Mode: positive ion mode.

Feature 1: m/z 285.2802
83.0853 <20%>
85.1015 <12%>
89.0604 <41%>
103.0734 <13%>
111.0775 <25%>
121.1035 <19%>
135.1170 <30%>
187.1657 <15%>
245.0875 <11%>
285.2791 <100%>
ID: Best ion formula, uncertain: C18H37O2+. Retention time: 1.0 min.

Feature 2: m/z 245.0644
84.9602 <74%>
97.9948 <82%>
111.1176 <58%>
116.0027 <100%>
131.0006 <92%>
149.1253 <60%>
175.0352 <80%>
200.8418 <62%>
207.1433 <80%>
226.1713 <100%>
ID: Not annotated. Retention time: 1.1 min.

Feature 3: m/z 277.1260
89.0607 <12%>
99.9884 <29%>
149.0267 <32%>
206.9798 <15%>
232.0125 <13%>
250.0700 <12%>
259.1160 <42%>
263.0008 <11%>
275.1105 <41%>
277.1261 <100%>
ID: Precursor loses H2O to 259.1160. Low-mass fragments fit 89.0607 C4H9O2+. Retention time: 1.7 min.

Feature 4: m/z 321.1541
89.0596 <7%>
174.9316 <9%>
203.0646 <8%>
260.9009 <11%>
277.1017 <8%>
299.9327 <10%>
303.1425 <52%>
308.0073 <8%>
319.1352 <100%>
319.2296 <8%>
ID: Precursor loses H2O to 303.1425. Low-mass fragments fit 89.0596 C4H9O2+. Retention time: 1.9 min.

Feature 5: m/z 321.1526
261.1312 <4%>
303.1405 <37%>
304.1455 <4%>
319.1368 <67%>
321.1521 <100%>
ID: Precursor loses H2O to 303.1405. Tentative formulas, best first: C12H26NaO8+, score 0.22; C18H25O3S+, score 0.20. Retention time: 2.3 min.

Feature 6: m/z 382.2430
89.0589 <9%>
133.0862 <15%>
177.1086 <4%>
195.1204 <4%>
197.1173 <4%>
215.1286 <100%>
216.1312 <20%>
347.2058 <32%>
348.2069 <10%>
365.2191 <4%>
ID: Likely formula C17H32O8 ([M+NH4]+, ion C17H36NO8+). Some main peaks are unassigned, so the spectrum may be mixed. Retention time: 3.0 min.

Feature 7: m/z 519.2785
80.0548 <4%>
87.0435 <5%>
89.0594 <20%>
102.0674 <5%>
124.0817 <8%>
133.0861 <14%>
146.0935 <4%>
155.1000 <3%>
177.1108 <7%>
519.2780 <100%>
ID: Low-mass fragments fit 89.0594 C4H9O2+, 87.0435 C4H7O2+. Retention time: 3.1 min.

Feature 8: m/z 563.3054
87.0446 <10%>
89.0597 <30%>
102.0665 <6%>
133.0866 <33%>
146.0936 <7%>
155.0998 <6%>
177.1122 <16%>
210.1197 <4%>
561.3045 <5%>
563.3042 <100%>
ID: Best ion formula, uncertain: C25H48NaO12+. Another ion of the same compound would help confirm this. Confidence 0.50. Retention time: 3.1 min.
Fragment ions: 87.0446 = C4H7O2+; 89.0597 = C4H9O2+; 133.0866 = C6H13O3+; 177.1122 = C8H17O4+; 563.3042 = precursor

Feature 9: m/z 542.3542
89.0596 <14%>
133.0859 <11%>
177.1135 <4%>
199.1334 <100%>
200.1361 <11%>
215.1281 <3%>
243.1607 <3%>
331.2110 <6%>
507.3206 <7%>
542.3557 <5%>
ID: Best ion formula, uncertain: C25H52NO11+. Confidence 0.70. Retention time: 3.2 min.
Fragment ions: 89.0596 = C4H9O2+; 133.0859 = C6H13O3+; 199.1334 = C11H19O3+; 542.3557 = precursor

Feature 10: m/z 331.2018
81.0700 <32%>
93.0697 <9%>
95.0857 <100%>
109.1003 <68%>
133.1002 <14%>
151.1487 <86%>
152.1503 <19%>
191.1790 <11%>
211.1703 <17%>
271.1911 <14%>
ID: Best ion formula, uncertain: C17H32O4P+. Confidence 0.51. Retention time: 4.5 min.
Fragment ions: 81.0700 = C6H9+; 93.0697 = C7H9+; 95.0857 = C7H11+; 109.1003 = C8H13+; 133.1002 = C10H13+ loss of C7H19O4P; 151.1487 = C11H19+ loss of C6H13O4P; 191.1790 = C14H23+ loss of C3H9O4P

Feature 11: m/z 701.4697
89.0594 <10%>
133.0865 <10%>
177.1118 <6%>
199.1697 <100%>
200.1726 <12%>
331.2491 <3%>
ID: Tentatively CCCCCCCCCC(=O)OCCOCCOCCOCCOCCOCCOCCOCCOCCOCCOCCOCCO or a related isomer (C34H68O14, [M+H]+). Class: Fatty Acyls. Confidence 0.52. Retention time: 4.7 min.
Fragment ions: 89.0594 = C4H9O2+; 133.0865 = C6H13O3+; 177.1118 = C8H17O4+; 199.1697 = C12H23O2+
Ranked candidates for C34H68O14 [M+H]+: CCCCCCCCCC(=O)OCCOCCOCCOCCOCCOCCOCCOCCOCCOCCOCCOCCO (0.44); not listed (0.56)

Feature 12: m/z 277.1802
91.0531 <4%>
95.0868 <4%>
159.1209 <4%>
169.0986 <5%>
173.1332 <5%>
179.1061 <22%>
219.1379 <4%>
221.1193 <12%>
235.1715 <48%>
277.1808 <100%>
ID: Best ion formula, uncertain: C17H25O3+. A better scan would help confirm this. Retention time: 5.0 min.

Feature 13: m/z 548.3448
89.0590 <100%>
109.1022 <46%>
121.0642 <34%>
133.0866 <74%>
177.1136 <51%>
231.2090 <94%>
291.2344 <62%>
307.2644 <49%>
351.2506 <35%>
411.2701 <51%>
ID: Low-mass fragments fit 133.0866 C6H13O3+, 109.1022 C8H13+, 89.0590 C4H9O2+. Retention time: 5.3 min.

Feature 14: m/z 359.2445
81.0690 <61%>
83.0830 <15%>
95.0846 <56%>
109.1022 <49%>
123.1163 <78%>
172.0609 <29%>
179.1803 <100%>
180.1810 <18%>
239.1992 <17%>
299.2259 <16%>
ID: Best ion formula, uncertain: C19H35O6+. Another ion of the same compound would help confirm this. Confidence 0.64. Retention time: 5.3 min.
Fragment ions: 81.0690 = C6H9+; 95.0846 = C7H11+; 123.1163 = C9H15+; 179.1803 = C13H23+ loss of C6H12O6; 239.1992 = C15H27O2+ loss of C4H8O4

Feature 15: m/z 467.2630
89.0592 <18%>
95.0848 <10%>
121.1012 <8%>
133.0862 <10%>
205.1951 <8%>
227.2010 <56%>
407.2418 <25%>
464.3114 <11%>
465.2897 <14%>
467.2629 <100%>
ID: Likely formula C23H40O8 ([M+Na]+, ion C23H40NaO8+). Confidence 0.90. Retention time: 5.6 min.
Fragment ions: 89.0592 = C4H9O2+; 95.0848 = C7H11+; 121.1012 = C9H13+; 133.0862 = C6H13O3+; 205.1951 = C15H25+; 227.2010 = C14H27O2+; 467.2629 = precursor

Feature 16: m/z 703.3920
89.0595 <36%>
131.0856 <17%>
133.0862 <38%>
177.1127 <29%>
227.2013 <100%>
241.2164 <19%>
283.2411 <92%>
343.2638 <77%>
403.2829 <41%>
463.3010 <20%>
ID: Low-mass fragments fit 133.0862 C6H13O3+, 131.0856 C10H11+, 89.0595 C4H9O2+. Retention time: 5.7 min.

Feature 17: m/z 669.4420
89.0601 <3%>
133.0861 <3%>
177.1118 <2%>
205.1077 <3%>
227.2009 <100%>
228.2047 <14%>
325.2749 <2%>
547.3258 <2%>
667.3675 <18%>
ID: Likely formula C33H64O13 ([M+H]+, ion C33H65O13+). Confidence 0.75. Retention time: 5.8 min.
Fragment ions: 227.2009 = C14H27O2+
Ranked candidates for C33H64O13 [M+H]+: CCCCCCCCCCCC(=O)OCCOCCOCCOCCOCCOCCOCCOCCOCCOCCC(=O)O (0.34); CCCCCCCCCCCC(=O)OCCOCCOCCOCCOCCOCCOCCOCCOCCOCC(=O)OC (0.23); not listed (0.43)

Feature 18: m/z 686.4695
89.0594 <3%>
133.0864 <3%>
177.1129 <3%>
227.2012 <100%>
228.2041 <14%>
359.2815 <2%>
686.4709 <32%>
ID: Best ion formula, uncertain: C33H68NO13+. Another ion of the same compound would help confirm this. Confidence 0.72. Retention time: 5.8 min.
Fragment ions: 227.2012 = C14H27O2+; 686.4709 = precursor

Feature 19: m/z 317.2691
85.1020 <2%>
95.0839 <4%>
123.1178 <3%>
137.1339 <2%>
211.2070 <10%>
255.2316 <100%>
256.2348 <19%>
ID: [M+H]+ of C18H36O4; probably 2-(2-hydroxyethoxy)ethyl tetradecanoate, CCCCCCCCCCCCCC(=O)OCCOCCO or a near isomer. Class: Fatty Acyls. Confidence 0.73. Retention time: 6.2 min.
Fragment ions: 211.2070 = C14H27O+ loss of C4H10O3; 255.2316 = C16H31O2+ loss of C2H6O2
Ranked candidates for C18H36O4 [M+H]+: 2-(2-hydroxyethoxy)ethyl tetradecanoate, CCCCCCCCCCCCCC(=O)OCCOCCO (0.73); not listed (0.27)

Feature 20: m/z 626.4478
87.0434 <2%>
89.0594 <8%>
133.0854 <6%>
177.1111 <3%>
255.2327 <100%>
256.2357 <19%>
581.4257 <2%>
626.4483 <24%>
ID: Best ion formula, uncertain: C31H64NO11+. Confidence 0.50. Retention time: 6.6 min.
Fragment ions: 89.0594 = C4H9O2+; 133.0854 = C6H13O3+; 255.2327 = C16H31O2+; 626.4483 = precursor
Ranked candidates for C31H60O11 [M+NH4]+: CCCCCCCCCCCCCC(=O)OCCOCCOCCOCCOCCOCCOCCOCCC(=O)O (in silico) (0.09); CCCCCCCCCCCCCC(=O)OCCOCCOCCOCCOCCOCCOCCOCC(=O)OC (in silico) (0.03); not listed (0.88)

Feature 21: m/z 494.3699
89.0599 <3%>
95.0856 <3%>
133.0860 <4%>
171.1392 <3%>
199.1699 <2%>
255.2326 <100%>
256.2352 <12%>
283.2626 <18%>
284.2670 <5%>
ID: Tentative formulas, best first: C25H52NO8+, score 0.49. Retention time: 6.7 min.

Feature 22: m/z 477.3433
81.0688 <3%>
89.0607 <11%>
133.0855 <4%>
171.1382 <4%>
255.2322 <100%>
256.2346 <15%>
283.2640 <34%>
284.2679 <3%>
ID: Tentative formulas, best first: C25H49O8+, score 0.56; C26H45N4O4+, score 0.09. Top candidate: [M+H]+ of C25H48O8. Assuming C25H49O8+: fragments: 283.2640 C18H35O2+, 255.2322 C16H31O2+, 89.0607 C4H9O2+. Retention time: 6.7 min.

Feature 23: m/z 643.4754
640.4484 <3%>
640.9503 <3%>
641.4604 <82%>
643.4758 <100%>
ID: Likely formula C34H68O9 ([M+Na]+, ion C34H68NaO9+). Retention time: 8.2 min.

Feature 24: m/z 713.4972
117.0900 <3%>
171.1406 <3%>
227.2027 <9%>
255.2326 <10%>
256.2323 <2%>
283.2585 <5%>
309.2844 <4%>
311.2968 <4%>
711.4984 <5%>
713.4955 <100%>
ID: Unknown. Retention time: 9.2 min.

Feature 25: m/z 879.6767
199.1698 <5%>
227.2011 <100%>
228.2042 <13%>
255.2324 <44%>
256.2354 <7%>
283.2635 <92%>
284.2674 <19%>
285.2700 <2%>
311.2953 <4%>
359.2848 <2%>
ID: Tentatively CCCCCCCCCCCCCCCC(=O)OCCOCCOCCOCCOCCOCCOCCOCCOCCOCCOC(=O)CCCCCCCCCCC or a related isomer (C48H94O13, [M+H]+). Confidence 0.68. Retention time: 9.4 min.
Fragment ions: 199.1698 = C12H23O2+; 227.2011 = C14H27O2+; 255.2324 = C16H31O2+; 283.2635 = C18H35O2+; 311.2953 = C20H39O2+

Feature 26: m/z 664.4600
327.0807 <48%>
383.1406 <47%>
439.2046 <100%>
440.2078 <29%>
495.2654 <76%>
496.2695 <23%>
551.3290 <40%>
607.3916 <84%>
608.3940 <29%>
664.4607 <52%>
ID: Best ion formula, uncertain: C42H64O4P+. What was isolated is the M+1 isotope of that ion. Confidence 0.64. Retention time: 9.8 min.

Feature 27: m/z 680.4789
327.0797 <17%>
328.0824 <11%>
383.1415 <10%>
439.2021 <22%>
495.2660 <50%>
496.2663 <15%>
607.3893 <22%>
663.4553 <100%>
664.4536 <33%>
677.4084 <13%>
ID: [M+NH4]+ of C42H63O4P; probably Tris(2,4-di-tert-butylphenyl)phosphate, CC(C)(C)c1ccc(OP(=O)(Oc2ccc(C(C)(C)C)cc2C(C)(C)C)Oc2ccc(C(C)(C)C)cc2C(C)(C)C)c(C(C)(C)C)c1 or a near isomer. Class: Organic phosphoric acids and derivatives. Confidence 0.79. Retention time: 9.8 min.
Fragment ions: 383.1415 = C22H24O4P+; 439.2021 = C26H32O4P+; 495.2660 = C30H40O4P+ loss of C12H27N; 607.3893 = C38H56O4P+ loss of C4H11N; 663.4553 = C42H64O4P+ loss of NH3
Ranked candidates for C42H63O4P [M+NH4]+: Tris(2,4-di-tert-butylphenyl)phosphate, CC(C)(C)c1ccc(OP(=O)(Oc2ccc(C(C)(C)C)cc2C(C)(C)C)Oc2ccc(C(C)(C)C)cc2C(C)(C)C)c(C(C)(C)C)c1 (0.37); not listed (0.63)

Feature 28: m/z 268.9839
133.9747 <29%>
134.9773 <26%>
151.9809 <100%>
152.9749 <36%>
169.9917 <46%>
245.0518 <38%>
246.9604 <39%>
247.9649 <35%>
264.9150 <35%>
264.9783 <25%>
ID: Not annotated. Retention time: 10.2 min.

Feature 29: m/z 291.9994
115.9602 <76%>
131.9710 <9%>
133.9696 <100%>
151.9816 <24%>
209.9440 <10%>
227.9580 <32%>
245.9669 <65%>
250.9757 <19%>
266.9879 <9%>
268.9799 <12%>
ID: Reads as inorganic or metal-containing ion. Confidence 0.80. Retention time: 10.4 min.

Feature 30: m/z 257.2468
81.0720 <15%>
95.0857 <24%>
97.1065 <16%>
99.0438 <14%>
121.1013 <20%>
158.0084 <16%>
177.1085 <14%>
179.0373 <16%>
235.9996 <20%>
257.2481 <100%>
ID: Best ion formula, uncertain: C16H33O2+. Some main peaks are unassigned, so the spectrum may be mixed. Retention time: 10.6 min.

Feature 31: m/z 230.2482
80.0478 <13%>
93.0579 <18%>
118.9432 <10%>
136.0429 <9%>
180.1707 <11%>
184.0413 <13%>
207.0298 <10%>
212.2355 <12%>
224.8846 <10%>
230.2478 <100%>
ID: Best ion formula, uncertain: C14H32NO+. Retention time: 11.5 min.

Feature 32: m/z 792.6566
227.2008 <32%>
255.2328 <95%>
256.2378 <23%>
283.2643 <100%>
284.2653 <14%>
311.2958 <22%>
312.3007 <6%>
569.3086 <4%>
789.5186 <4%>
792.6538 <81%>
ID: Tentatively CCCCCCCCCCCCCCCCCC(=O)OCCOCCOCCOCCOCCOCCOCCOC(=O)CCCCCCCCCCC or a related isomer (C44H86O10, [M+NH4]+). Class: Glycerolipids. Confidence 0.52. Retention time: 11.8 min.
Fragment ions: 227.2008 = C14H27O2+; 255.2328 = C16H31O2+; 283.2643 = C18H35O2+; 311.2958 = C20H39O2+; 792.6538 = precursor
Ranked candidates for C44H86O10 [M+NH4]+: CCCCCCCCCCCCCCCCCC(=O)OCCOCCOCCOCCOCCOCCOCCOC(=O)CCCCCCCCCCC (0.34); not listed (0.66)

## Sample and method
Acquired on: maXis
Study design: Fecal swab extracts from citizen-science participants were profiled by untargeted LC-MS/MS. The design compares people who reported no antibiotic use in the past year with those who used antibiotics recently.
Method: RP C18 LC-MS/MS positive, maXis qTOF
Run type: blank
Dataset: AMG 500 antibiotics 09222016
